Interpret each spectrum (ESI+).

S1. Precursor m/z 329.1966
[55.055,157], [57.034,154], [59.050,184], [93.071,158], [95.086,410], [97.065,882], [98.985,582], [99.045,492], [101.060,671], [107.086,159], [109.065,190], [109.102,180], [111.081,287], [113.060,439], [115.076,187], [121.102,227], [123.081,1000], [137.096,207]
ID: Ion formula probably C17H29O6+. This ion alone may not settle the call. Retention 12.3 min.
Fragment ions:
137.096 C9H13O+ loss of C8H16O5
121.102 C9H13+
115.076 C6H11O2+
113.060 C6H9O2+
111.081 C7H11O+
109.102 C8H13+
109.065 C7H9O+
107.086 C8H11+
101.060 C5H9O2+
99.045 C5H7O2+
97.065 C6H9O+
95.086 C7H11+
93.071 C7H9+
59.050 C3H7O+
57.034 C3H5O+
55.055 C4H7+

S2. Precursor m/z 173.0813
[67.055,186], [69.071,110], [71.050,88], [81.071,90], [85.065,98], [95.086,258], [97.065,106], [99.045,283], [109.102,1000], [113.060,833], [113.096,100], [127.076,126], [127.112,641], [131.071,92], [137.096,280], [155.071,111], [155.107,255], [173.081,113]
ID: Composition C8H13O4+; not identified further. Retention 12.3 min.

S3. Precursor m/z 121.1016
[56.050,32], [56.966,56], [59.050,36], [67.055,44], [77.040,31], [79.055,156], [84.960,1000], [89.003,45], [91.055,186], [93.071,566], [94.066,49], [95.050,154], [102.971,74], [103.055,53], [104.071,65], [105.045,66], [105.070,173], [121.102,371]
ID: Composition C9H13+; not identified further. This scan alone may not settle the call. Retention 12.3 min.

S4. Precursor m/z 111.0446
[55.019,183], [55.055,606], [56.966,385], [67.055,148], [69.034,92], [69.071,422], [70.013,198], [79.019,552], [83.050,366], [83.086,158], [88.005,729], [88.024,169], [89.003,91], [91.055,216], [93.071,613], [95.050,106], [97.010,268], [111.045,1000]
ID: Likely formula C6H6O2 ([M+H]+, ion C6H7O2+). Retention 12.3 min.

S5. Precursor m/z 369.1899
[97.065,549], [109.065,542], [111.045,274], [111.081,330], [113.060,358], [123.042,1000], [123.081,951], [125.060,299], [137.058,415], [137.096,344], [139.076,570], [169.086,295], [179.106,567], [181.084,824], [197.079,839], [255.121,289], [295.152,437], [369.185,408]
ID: Likely formula C17H30O7 ([M+Na]+, ion C17H30NaO7+). Retention 12.3 min.
Fragment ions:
295.152 C14H24NaO5+ loss of C3H6O2
255.121 C11H20NaO5+ loss of C6H10O2
197.079 C8H14NaO4+ loss of C9H16O3
181.084 C8H14NaO3+ loss of C9H16O4
179.106 C9H16NaO2+ loss of C8H14O5
169.086 C9H13O3+
139.076 C8H11O2+
137.096 C9H13O+
137.058 C6H10NaO2+
125.060 C7H9O2+
123.042 C5H8NaO2+
113.060 C6H9O2+
111.081 C7H11O+
111.045 C6H7O2+
109.065 C7H9O+
97.065 C6H9O+

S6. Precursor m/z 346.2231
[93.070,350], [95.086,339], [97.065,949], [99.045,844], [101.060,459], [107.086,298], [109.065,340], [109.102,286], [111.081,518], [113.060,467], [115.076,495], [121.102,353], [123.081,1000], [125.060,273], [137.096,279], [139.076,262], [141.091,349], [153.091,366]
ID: Likely formula C17H28O6 ([M+NH4]+, ion C17H32NO6+). Retention 12.4 min.
Fragment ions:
153.091 C9H13O2+ loss of C8H19NO4
141.091 C8H13O2+
139.076 C8H11O2+
137.096 C9H13O+
125.060 C7H9O2+
121.102 C9H13+
115.076 C6H11O2+
113.060 C6H9O2+
111.081 C7H11O+
109.102 C8H13+
109.065 C7H9O+
107.086 C8H11+
101.060 C5H9O2+
99.045 C5H7O2+
97.065 C6H9O+
95.086 C7H11+
93.070 C7H9+

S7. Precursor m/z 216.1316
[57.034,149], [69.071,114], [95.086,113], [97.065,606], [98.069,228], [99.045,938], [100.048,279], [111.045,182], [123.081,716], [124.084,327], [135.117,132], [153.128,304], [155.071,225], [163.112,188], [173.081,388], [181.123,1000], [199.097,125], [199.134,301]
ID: Likely formula C11H18O4 ([M+H]+, ion C11H19O4+). The selected precursor is its M+1 isotope peak. Retention 12.3 min.

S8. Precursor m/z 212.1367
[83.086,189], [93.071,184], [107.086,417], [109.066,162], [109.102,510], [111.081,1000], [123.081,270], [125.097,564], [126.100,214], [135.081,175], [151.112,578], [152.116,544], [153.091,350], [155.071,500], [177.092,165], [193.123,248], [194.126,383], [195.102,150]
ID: Likely formula C12H18O3 ([M+H]+, ion C12H19O3+). The selected precursor is its M+1 isotope peak. Retention 12.3 min.

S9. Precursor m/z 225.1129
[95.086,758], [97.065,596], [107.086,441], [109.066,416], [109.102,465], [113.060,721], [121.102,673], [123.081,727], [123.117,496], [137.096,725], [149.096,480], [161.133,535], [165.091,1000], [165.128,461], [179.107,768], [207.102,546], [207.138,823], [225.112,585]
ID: The ion at 113.060 would be the monomer if this is a proton-bound dimer. Neutral losses: H2O to 207.102, CH2O2 to 179.107, C2H4O2 to 165.091. Fragments with one fitting formula: 123.117 C9H15+, 121.102 C9H13+, 109.102 C8H13+, 109.066 C7H9O+, 107.086 C8H11+, 97.065 C6H9O+, 95.086 C7H11+. Retention 12.4 min.

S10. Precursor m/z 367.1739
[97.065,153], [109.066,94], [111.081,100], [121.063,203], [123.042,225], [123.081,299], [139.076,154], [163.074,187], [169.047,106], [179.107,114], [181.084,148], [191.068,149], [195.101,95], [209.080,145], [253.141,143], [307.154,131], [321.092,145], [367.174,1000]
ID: Ion formula probably C17H28NaO7+. Retention 12.4 min.
Fragment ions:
367.174 precursor
307.154 C15H24NaO5+ loss of C2H4O2
209.080 C9H14NaO4+ loss of C8H14O3
195.101 C9H16NaO3+ loss of C8H12O4
191.068 C9H12NaO3+ loss of C8H16O4
181.084 C8H14NaO3+ loss of C9H14O4
179.107 C11H15O2+ loss of C6H13NaO5
169.047 C6H10NaO4+ loss of C11H18O3
163.074 C8H12NaO2+
139.076 C8H11O2+
123.042 C5H8NaO2+
121.063 C6H10NaO+
111.081 C7H11O+
109.066 C7H9O+
97.065 C6H9O+

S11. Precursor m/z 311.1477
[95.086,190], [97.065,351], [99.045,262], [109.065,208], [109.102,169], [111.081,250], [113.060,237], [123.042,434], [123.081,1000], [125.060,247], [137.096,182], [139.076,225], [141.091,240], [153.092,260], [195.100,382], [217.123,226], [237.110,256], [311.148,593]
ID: Ion formula probably C14H24NaO6+. Retention 12.3 min.
Fragment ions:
311.148 precursor
237.110 C11H18NaO4+ loss of C3H6O2
217.123 C14H17O2+ loss of H7NaO4
195.100 C9H16NaO3+ loss of C5H8O3
153.092 C9H13O2+ loss of C5H11NaO4
141.091 C8H13O2+ loss of C6H11NaO4
139.076 C8H11O2+ loss of C6H13NaO4
137.096 C9H13O+ loss of C5H11NaO5
125.060 C7H9O2+ loss of C7H15NaO4
123.042 C5H8NaO2+ loss of C9H16O4
113.060 C6H9O2+ loss of C8H15NaO4
111.081 C7H11O+
109.102 C8H13+
109.065 C7H9O+
99.045 C5H7O2+
97.065 C6H9O+
95.086 C7H11+

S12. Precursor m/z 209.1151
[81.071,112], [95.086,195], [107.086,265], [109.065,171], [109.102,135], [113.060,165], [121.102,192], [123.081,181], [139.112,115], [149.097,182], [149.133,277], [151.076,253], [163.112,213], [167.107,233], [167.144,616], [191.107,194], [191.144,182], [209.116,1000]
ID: Ion formula probably C10H18NaO3+. The call may need more than this one scan. Retention 12.3 min.
Fragment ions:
209.116 precursor
167.107 C10H15O2+ loss of H3NaO
149.097 C10H13O+ loss of H5NaO2
139.112 C9H15O+ loss of CH3NaO2
121.102 C9H13+ loss of CH5NaO3
113.060 C6H9O2+ loss of C4H9NaO
109.102 C8H13+ loss of C2H5NaO3
109.065 C7H9O+ loss of C3H9NaO2
107.086 C8H11+ loss of C2H7NaO3
95.086 C7H11+ loss of C3H7NaO3
81.071 C6H9+ loss of C4H9NaO3

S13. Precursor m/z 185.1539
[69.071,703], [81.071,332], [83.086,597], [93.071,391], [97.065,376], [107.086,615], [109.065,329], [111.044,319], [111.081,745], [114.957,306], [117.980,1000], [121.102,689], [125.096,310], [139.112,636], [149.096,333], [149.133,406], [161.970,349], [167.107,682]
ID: Likely formula C11H20O2 ([M+H]+, ion C11H21O2+). Retention 12.4 min.
Fragment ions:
149.133 C11H17+ loss of 2 H2O
139.112 C9H15O+ loss of C2H6O
125.096 C8H13O+ loss of C3H8O
121.102 C9H13+ loss of C2H8O2
111.081 C7H11O+ loss of C4H10O
107.086 C8H11+ loss of C3H10O2
97.065 C6H9O+ loss of C5H12O
93.071 C7H9+ loss of C4H12O2
83.086 C6H11+ loss of C5H10O2
81.071 C6H9+ loss of C5H12O2
69.071 C5H9+ loss of C6H12O2

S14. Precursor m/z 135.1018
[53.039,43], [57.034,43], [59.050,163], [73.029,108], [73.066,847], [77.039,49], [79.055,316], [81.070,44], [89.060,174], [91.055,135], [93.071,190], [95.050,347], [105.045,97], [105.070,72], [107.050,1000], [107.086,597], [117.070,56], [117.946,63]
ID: Composition C6H15O3+; not identified further. Retention 12.3 min.

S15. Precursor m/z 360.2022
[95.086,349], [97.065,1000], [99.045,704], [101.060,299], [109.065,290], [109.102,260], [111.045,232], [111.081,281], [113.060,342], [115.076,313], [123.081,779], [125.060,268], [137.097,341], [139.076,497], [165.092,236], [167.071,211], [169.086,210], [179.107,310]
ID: Likely formula C17H26O7 ([M+NH4]+, ion C17H30NO7+). Retention 12.4 min.
Fragment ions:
179.107 C11H15O2+ loss of C6H15NO5
169.086 C9H13O3+ loss of C8H17NO4
167.071 C9H11O3+ loss of C8H19NO4
165.092 C10H13O2+ loss of C7H17NO5
139.076 C8H11O2+
137.097 C9H13O+
125.060 C7H9O2+
115.076 C6H11O2+
113.060 C6H9O2+
111.081 C7H11O+
111.045 C6H7O2+
109.102 C8H13+
109.065 C7H9O+
101.060 C5H9O2+
99.045 C5H7O2+
97.065 C6H9O+
95.086 C7H11+

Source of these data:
Source given for the study: C57BL/6
Mass spectrometer: Q-Exactive
Study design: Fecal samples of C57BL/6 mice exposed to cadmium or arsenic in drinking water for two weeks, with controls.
Method: nanoLC Q-Exactive positive DDA
Data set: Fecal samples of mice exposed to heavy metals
